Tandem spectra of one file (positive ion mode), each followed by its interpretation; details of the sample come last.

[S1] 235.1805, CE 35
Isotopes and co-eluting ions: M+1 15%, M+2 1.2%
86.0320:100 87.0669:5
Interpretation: Best ion formula, uncertain: C14H23N2O+. This scan alone may not settle the call. Much of the strong signal is not assigned to this ion. It comes off at 29.7 min.

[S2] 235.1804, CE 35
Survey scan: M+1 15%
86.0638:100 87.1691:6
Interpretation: Best ion formula, uncertain: C14H23N2O+. This scan alone may not settle the call. Much of the strong signal is not assigned to this ion. It comes off at 29.7 min.

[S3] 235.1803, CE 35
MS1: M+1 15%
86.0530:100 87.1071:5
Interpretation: Best ion formula, uncertain: C14H23N2O+. This scan alone may not settle the call. Much of the strong signal is not assigned to this ion. It comes off at 29.7 min.

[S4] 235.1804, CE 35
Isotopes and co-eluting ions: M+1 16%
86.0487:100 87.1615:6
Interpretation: Best ion formula, uncertain: C14H23N2O+. This scan alone may not settle the call. Estimated probability 0.73. It comes off at 29.8 min.

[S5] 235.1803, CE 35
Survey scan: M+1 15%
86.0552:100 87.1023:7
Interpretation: Best ion formula, uncertain: C14H23N2O+. This scan alone may not settle the call. Much of the strong signal is not assigned to this ion. It comes off at 29.8 min.

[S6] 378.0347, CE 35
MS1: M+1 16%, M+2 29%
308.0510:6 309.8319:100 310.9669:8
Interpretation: Reads as inorganic or metal-containing ion. This scan alone may not settle the call. Estimated probability 0.78. It comes off at 29.8 min.

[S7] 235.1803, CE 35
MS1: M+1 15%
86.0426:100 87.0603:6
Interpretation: Best ion formula, uncertain: C14H23N2O+. This scan alone may not settle the call. Much of the strong signal is not assigned to this ion. It comes off at 29.8 min.

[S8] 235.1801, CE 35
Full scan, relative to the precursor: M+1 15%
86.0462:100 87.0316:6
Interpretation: Best ion formula, uncertain: C14H23N2O+. This scan alone may not settle the call. Estimated probability 0.73. It comes off at 29.9 min.

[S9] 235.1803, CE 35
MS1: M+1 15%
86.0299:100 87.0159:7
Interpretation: Best ion formula, uncertain: C14H23N2O+. This scan alone may not settle the call. Much of the strong signal is not assigned to this ion. It comes off at 29.9 min.

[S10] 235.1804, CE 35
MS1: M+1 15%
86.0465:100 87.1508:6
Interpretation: Best ion formula, uncertain: C14H23N2O+. This scan alone may not settle the call. Estimated probability 0.73. It comes off at 29.9 min.

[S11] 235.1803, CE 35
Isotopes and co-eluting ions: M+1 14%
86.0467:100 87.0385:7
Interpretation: Best ion formula, uncertain: C14H23N2O+. This scan alone may not settle the call. Estimated probability 0.73. It comes off at 29.9 min.

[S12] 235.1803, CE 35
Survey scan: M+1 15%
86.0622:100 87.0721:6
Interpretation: Best ion formula, uncertain: C14H23N2O+. This scan alone may not settle the call. Much of the strong signal is not assigned to this ion. It comes off at 30.0 min.

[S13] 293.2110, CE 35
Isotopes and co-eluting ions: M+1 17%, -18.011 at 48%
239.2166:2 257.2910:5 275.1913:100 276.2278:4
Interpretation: Composition C18H29O3+; not identified further. This scan alone may not settle the call. Much of the strong signal is not assigned to this ion. It comes off at 30.0 min.

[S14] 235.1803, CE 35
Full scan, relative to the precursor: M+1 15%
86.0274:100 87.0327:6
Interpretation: Best ion formula, uncertain: C14H23N2O+. Much of the strong signal is not assigned to this ion. It comes off at 30.1 min.

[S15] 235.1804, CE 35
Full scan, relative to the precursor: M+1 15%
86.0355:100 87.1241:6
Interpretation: Best ion formula, uncertain: C14H23N2O+. Much of the strong signal is not assigned to this ion. It comes off at 30.1 min.

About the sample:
Listed for the study as a whole: Jatropha curcas, blank sample
MS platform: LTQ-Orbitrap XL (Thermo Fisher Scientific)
Run details: tissue: fruit; organism: Jatropha curcas; dev stage: stage 3; isolate: KDRI2022_SE15_JC0003
Project: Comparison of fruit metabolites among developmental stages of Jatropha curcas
